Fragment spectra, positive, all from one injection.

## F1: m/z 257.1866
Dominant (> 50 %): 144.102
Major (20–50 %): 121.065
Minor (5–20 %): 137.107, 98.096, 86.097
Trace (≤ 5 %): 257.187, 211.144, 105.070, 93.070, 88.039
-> C13H25N2O3+; most likely C13H24N2O3 as [M+H]+. No structure assigned. Class: Carboxylic acids and derivatives. Elutes at 115 s.
Peak formulas, by exact mass: 257.187: C13H25N2O3+ precursor | 144.102: C7H14NO2+ | 137.107: C8H13N2+ | 121.065: C8H9O+ | 98.096: C6H12N+ | 86.097: C5H12N+
Ranked candidates for C13H24N2O3 [M+H]+: 1-(2-amino-4-methylpentanoyl)azepane-2-carboxylic acid, CC(C)CC(N)C(=O)N1CCCCCC1C(=O)O, p=0.10 | none of these, p=0.90

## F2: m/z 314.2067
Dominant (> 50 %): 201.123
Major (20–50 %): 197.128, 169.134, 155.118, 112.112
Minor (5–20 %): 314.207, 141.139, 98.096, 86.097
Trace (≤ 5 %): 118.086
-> C15H28N3O4+; most likely C15H27N3O4 as [M+H]+. No structure assigned. Class: Carboxylic acids and derivatives. Elutes at 115 s.
Peak formulas, by exact mass: 314.207: C15H28N3O4+ precursor | 201.123: C9H17N2O3+ | 197.128: C10H17N2O2+ | 169.134: C9H17N2O+ | 155.118: C8H15N2O+ | 141.139: C8H17N2+ | 112.112: C7H14N+ | 98.096: C6H12N+ | 86.097: C5H12N+

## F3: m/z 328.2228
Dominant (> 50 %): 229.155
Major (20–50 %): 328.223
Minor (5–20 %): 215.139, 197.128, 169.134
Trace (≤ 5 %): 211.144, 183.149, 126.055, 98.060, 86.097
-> Tentatively Diprotin B, CC(C)CC(NC(=O)C1CCCN1C(=O)C(N)C(C)C)C(=O)O or a related isomer (C16H29N3O4, [M+H]+). Class: Carboxylic acids and derivatives. Elutes at 115 s.
Peak formulas, by exact mass: 328.223: C16H30N3O4+ precursor | 229.155: C11H21N2O3+ (C5H9NO lost) | 215.139: C10H19N2O3+ | 197.128: C10H17N2O2+ | 169.134: C9H17N2O+
Ranked candidates for C16H29N3O4 [M+H]+: Diprotin B, CC(C)CC(NC(=O)C1CCCN1C(=O)C(N)C(C)C)C(=O)O, p=0.47 | CCC(C)C(NC(=O)C1CCCN1C(=O)C(N)C(C)C)C(=O)O, p=0.31 | none of these, p=0.22

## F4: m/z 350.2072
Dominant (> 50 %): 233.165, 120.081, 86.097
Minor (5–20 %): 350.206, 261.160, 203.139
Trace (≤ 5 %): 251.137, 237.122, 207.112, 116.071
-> Tentatively Phe-Ile-Ala, CCC(C)C(NC(=O)C(N)Cc1ccccc1)C(=O)NC(C)C(=O)O or a related isomer (C18H27N3O4, [M+H]+). Class: Polypeptides. Elutes at 118 s.
Peak formulas, by exact mass: 350.206: C18H28N3O4+ precursor | 261.160: C15H21N2O2+ (C3H7NO2 lost) | 233.165: C14H21N2O+ | 203.139: C9H19N2O3+ | 120.081: C8H10N+ | 86.097: C5H12N+
Ranked candidates for C18H27N3O4 [M+H]+: Phe-Ile-Ala, CCC(C)C(NC(=O)C(N)Cc1ccccc1)C(=O)NC(C)C(=O)O, p=0.07 | Leu-Phe-Ala, CC(C)CC(N)C(=O)NC(Cc1ccccc1)C(=O)NC(C)C(=O)O, p=0.06 | Ile-Phe-Ala, CCC(C)C(N)C(=O)NC(Cc1ccccc1)C(=O)NC(C)C(=O)O, p=0.04 | Phe-Ala-Ile, CCC(C)C(NC(=O)C(C)NC(=O)C(N)Cc1ccccc1)C(=O)O, p=0.03 | none of these, p=0.80

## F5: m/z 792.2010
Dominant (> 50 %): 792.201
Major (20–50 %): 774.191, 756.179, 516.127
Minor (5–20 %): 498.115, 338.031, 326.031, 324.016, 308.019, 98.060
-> Mass differences fit H2O to 774.191, 2 H2O to 756.179. Fragments with one fitting formula: 98.060 C5H8NO+. Elutes at 119 s.

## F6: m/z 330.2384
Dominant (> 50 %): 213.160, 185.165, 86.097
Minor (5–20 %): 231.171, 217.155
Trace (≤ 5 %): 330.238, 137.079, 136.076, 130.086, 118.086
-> Tentatively Ile-Val-Val, CCC(C)C(N)C(=O)NC(C(=O)NC(C(=O)O)C(C)C)C(C)C or a related isomer (C16H31N3O4, [M+H]+). Class: Polypeptides. Elutes at 121 s.
Peak formulas, by exact mass: 330.238: C16H32N3O4+ precursor | 231.171: C11H23N2O3+ (C5H9NO lost) | 217.155: C10H21N2O3+ | 213.160: C11H21N2O2+ | 185.165: C10H21N2O+ | 86.097: C5H12N+
Ranked candidates for C16H31N3O4 [M+H]+: Ile-Val-Val, CCC(C)C(N)C(=O)NC(C(=O)NC(C(=O)O)C(C)C)C(C)C, p=0.22 | Leu-Val-Val, CC(C)CC(N)C(=O)NC(C(=O)NC(C(=O)O)C(C)C)C(C)C, p=0.19 | Val-Leu-Val, CC(C)CC(NC(=O)C(N)C(C)C)C(=O)NC(C(=O)O)C(C)C, p=0.03 | none of these, p=0.56

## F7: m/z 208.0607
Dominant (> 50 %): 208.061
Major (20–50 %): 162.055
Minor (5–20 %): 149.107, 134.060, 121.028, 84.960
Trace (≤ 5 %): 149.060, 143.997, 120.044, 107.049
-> C10H10NO4+; most likely C10H9NO4 as [M+H]+. No structure assigned. Elutes at 122 s.
Peak formulas, by exact mass: 208.061: C10H10NO4+ precursor | 162.055: C9H8NO2+ (CH2O2 lost) | 149.060: C9H9O2+ (CHNO2 lost) | 134.060: C8H8NO+ (C2H2O3 lost) | 121.028: C7H5O2+ (C3H5NO2 lost) | 107.049: C7H7O+

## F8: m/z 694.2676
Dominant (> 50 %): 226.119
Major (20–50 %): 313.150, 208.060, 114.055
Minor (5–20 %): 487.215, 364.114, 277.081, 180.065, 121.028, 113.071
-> C29H40N7O13+; most likely C29H39N7O13 as [M+H]+. No structure assigned. A better scan would help confirm this. Elutes at 122 s.
Peak formulas, by exact mass: 277.081: C13H13N2O5+ | 226.119: C10H16N3O3+ | 208.060: C10H10NO4+ | 180.065: C9H10NO3+ | 121.028: C7H5O2+ | 114.055: C5H8NO2+ | 113.071: C5H9N2O+

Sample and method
Sample origin: Amycolatopsis
MS platform: Q-Exactive
Study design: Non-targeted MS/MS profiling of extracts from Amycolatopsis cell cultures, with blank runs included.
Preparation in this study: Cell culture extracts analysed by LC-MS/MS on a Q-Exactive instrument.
Material: cell culture extract
Method: Q-Exactive LC-MS/MS
Dataset: Amycolatopsis Extracts
